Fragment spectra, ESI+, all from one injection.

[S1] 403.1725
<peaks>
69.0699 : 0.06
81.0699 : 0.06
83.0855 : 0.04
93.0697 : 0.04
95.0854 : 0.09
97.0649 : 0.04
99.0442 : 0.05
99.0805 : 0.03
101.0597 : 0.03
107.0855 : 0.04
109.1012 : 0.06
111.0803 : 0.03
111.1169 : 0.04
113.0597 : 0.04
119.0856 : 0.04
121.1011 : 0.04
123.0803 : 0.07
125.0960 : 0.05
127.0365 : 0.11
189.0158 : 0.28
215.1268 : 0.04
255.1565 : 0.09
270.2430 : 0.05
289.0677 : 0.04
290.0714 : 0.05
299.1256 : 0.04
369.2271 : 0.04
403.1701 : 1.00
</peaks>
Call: Tentative composition C20H28NaO7+. Confidence 0.88. Retention 5.3 min.

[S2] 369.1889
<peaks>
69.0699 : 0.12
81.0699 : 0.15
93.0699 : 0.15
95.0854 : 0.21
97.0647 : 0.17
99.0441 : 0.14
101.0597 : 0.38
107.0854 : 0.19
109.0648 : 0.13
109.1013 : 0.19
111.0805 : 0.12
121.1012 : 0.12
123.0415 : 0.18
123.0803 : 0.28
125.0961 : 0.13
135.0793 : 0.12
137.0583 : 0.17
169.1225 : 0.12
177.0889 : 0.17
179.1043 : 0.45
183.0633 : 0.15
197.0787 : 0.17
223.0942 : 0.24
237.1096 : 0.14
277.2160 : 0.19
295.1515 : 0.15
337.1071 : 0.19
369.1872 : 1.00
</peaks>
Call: Peaks explained: 179.1043 C9H16NaO2+, 123.0803 C8H11O+, 101.0597 C5H9O2+. Ion C17H30NaO7+, likely [M+Na]+ of C17H30O7; structure open. Confidence 0.84. Retention 4.4 min.

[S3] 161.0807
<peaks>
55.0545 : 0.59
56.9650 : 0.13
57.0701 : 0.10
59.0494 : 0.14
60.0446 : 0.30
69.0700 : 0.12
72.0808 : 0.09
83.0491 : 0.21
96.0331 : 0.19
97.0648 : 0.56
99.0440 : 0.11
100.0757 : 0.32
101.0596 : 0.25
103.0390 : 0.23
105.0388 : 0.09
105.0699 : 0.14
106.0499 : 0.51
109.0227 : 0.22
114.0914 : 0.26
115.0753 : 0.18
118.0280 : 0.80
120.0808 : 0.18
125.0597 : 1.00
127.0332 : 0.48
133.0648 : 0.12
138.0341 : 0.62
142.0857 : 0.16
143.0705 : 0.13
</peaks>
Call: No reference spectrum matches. Formula: undetermined. Neutral losses: 2 H2O to 125.0597, CH2O2 to 115.0753, C2H4O2 to 101.0596, CH2O2 + H2O to 97.0648. Small ions: 106.0499 C3H8NO3+, 101.0596 C5H9O2+, 100.0757 C5H10NO+, 97.0648 C6H9O+, 55.0545 C4H7+. Retention 0.5 min.

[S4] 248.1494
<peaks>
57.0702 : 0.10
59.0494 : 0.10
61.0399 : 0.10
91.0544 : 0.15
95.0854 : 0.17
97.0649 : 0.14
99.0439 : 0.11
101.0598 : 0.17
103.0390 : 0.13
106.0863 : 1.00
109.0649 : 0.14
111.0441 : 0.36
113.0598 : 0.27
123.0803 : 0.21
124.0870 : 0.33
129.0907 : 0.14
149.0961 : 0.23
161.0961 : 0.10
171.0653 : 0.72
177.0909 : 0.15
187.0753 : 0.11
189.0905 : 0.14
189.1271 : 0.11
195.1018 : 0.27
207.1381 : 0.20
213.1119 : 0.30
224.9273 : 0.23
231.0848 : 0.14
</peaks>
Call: Tentative composition C11H22NO5+. Confidence 0.59. Retention 2.5 min.

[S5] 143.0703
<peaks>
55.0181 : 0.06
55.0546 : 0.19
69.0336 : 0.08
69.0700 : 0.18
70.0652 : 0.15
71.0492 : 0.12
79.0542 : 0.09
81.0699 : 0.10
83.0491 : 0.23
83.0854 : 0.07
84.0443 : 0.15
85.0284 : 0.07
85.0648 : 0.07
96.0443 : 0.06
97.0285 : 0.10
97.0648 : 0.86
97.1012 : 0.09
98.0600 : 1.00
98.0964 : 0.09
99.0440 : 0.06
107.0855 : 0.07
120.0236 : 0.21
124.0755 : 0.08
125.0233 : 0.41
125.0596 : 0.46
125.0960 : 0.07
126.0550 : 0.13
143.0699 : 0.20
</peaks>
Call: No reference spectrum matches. Formula: undetermined. Neutral losses: H2O to 125.0596, CH2O2 to 97.0648, C2H4O2 to 83.0491, C2H2O3 to 69.0700. Small ions: 125.0596 C7H9O2+, 98.0600 C5H8NO+, 97.0648 C6H9O+, 83.0491 C5H7O+, 55.0546 C4H7+. Retention 0.4 min.

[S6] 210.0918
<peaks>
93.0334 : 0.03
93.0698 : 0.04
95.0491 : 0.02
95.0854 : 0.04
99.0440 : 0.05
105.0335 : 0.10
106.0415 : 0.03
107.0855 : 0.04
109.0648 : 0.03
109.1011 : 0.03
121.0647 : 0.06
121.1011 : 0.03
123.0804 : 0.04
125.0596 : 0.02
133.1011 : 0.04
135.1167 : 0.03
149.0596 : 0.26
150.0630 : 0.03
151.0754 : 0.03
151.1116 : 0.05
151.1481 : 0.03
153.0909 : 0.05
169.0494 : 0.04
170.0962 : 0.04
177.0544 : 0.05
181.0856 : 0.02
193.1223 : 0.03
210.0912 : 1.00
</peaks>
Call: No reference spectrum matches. Formula: undetermined. Small ions: 170.0962 C12H12N+, 135.1167 C10H15+, 133.1011 C10H13+. Retention 4.8 min.

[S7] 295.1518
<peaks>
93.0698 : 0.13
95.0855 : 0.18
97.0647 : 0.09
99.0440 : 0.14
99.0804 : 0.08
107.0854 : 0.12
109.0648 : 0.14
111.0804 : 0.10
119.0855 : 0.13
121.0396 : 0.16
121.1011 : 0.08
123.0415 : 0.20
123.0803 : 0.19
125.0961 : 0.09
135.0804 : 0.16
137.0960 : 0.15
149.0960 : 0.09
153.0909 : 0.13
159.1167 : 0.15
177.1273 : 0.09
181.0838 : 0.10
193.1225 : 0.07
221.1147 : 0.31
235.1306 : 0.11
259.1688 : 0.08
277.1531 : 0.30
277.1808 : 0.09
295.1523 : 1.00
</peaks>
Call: Tentative composition C14H24NaO5+. Another ion of the same compound would help confirm this. Confidence 0.90. Retention 3.5 min.

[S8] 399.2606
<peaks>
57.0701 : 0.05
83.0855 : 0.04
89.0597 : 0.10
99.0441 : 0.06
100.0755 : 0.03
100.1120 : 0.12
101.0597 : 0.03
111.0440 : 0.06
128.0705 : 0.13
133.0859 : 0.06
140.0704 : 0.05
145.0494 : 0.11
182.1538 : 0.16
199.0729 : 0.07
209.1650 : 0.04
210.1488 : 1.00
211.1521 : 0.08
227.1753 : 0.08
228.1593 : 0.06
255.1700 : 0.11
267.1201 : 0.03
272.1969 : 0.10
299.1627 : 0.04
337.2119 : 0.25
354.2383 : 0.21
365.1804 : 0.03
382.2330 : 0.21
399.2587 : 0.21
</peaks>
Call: Ion C19H35N4O5+, likely [M+H]+ of C19H34N4O5; structure open. Likely class: Carboxylic acids and derivatives. Confidence 0.86. Retention 2.9 min.

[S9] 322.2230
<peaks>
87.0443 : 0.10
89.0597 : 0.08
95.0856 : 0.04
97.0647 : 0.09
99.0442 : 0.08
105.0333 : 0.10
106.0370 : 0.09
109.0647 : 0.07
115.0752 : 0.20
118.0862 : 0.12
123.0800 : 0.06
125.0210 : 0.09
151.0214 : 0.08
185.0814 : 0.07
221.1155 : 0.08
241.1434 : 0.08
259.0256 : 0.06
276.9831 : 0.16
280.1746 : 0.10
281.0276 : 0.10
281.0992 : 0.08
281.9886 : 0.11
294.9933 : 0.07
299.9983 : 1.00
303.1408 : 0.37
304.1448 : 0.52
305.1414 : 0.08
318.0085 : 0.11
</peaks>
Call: Tentative composition C15H32NO6+. The call may need more than this one scan. Much of the strong signal is not assigned to this ion. Retention 1.5 min.

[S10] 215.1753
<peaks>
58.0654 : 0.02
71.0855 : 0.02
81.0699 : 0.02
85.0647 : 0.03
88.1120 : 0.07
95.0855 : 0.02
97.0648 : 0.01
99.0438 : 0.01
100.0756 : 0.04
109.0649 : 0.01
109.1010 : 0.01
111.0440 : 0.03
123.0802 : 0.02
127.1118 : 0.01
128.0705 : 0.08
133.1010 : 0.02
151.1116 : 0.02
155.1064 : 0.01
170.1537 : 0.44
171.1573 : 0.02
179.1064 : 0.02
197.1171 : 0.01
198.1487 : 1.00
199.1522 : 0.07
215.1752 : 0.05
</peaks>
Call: Tentatively N'-pentylhexanediamide, CCCCCNC(=O)CCCCC(N)=O (C11H22N2O2, [M+H]+). Likely class: Fatty Acyls. Confidence 0.51. Retention 3.1 min.
Ranked candidates for C11H22N2O2 [M+H]+: 51% N'-pentylhexanediamide, CCCCCNC(=O)CCCCC(N)=O | 9% N'-(3-methylbutyl)hexanediamide, CC(C)CCNC(=O)CCCCC(N)=O | 40% not listed

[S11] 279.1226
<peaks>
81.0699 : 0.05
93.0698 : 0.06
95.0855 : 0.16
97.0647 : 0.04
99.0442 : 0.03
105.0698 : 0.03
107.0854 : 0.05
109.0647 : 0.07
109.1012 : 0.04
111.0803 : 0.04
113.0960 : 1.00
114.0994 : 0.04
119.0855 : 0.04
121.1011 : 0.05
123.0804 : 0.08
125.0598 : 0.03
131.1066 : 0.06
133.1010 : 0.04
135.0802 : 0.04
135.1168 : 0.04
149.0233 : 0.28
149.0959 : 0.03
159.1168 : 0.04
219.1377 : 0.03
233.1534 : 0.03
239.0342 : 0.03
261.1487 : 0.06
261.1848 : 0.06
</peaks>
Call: Tentatively 2-(6-oxoheptoxycarbonyl)benzoic acid, CC(=O)CCCCCOC(=O)c1ccccc1C(=O)O (C15H18O5, [M+H]+). Likely class: Benzene and substituted derivatives. Confidence 0.65. Retention 4.4 min.
Ranked candidates for C15H18O5 [M+H]+: 65% 2-(6-oxoheptoxycarbonyl)benzoic acid, CC(=O)CCCCCOC(=O)c1ccccc1C(=O)O | 35% not listed

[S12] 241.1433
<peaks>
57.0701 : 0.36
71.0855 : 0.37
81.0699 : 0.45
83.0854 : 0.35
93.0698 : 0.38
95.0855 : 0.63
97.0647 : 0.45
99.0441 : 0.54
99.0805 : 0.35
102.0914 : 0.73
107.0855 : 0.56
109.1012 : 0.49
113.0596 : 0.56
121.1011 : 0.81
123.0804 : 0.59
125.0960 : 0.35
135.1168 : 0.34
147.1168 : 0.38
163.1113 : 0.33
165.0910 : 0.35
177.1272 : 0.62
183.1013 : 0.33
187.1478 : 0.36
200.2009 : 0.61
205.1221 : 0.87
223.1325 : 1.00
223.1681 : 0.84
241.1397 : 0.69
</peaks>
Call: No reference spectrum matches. Formula: undetermined. Neutral losses: H2O to 223.1325, 2 H2O to 205.1221, CH2O2 + H2O to 177.1272, C6H10O4 to 95.0855. Small ions: 123.0804 C8H11O+, 121.1011 C9H13+, 107.0855 C8H11+, 102.0914 C5H12NO+, 95.0855 C7H11+. Retention 5.0 min.

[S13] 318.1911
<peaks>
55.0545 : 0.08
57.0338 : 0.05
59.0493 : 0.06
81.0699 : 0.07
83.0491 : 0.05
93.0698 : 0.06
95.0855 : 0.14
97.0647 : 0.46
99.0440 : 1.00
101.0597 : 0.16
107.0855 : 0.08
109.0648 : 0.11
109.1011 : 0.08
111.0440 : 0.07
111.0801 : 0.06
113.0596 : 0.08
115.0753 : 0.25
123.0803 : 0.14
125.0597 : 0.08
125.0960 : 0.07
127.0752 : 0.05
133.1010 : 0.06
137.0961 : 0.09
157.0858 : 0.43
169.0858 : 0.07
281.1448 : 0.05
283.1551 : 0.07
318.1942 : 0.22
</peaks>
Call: Ion C15H28NO6+, likely [M+NH4]+ of C15H24O6; structure open. Confidence 0.87. Retention 3.8 min.
Ranked candidates for C15H24O6 [M+NH4]+: 11% CC=COC1C(C2COC(C)(C)O2)OC2OC(C)(C)OC21 | 89% not listed

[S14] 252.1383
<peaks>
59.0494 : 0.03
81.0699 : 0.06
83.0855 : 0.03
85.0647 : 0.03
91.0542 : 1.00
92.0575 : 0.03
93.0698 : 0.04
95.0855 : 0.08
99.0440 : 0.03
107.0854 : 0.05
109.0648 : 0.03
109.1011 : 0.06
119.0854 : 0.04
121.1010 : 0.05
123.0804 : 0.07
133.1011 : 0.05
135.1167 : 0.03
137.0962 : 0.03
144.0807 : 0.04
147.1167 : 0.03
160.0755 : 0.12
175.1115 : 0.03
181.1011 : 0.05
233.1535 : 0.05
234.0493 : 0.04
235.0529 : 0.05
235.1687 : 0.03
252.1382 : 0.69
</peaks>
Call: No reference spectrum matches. Ranked ion formulas (unconfirmed): C17H18NO+ 0.72. The first would be C17H17NO as [M+H]+. Small ions: 133.1011 C10H13+, 107.0854 C8H11+, 91.0542 C7H7+, 81.0699 C6H9+. Retention 5.1 min.

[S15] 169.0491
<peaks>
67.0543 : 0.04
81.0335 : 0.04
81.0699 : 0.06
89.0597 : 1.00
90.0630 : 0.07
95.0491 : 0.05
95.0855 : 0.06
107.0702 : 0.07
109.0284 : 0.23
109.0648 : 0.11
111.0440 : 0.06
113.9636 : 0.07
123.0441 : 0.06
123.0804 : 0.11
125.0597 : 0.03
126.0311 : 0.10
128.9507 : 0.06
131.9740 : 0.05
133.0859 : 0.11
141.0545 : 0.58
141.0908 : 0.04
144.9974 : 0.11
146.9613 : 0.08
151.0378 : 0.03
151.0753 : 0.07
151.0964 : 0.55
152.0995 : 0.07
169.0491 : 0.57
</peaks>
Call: Fragment formulas: 141.0545 C7H9O3+, 123.0441 C7H7O2+, 111.0440 C6H7O2+, 109.0284 C6H5O2+, 95.0491 C6H7O+, 81.0699 C6H9+. Ion C8H9O4+, likely [M+H]+ of C8H8O4; structure open. Retention 0.4 min.

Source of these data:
Source given for the study: built environment
Instrument: Q Exactive
Preparation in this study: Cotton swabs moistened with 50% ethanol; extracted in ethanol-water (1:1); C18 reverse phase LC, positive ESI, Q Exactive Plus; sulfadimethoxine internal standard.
Sample: extract: 50% ethanol; surface location: floor_office; material: cloth surface swab; method: C18 positive ESI Q Exactive Plus; setting: research building
Dataset: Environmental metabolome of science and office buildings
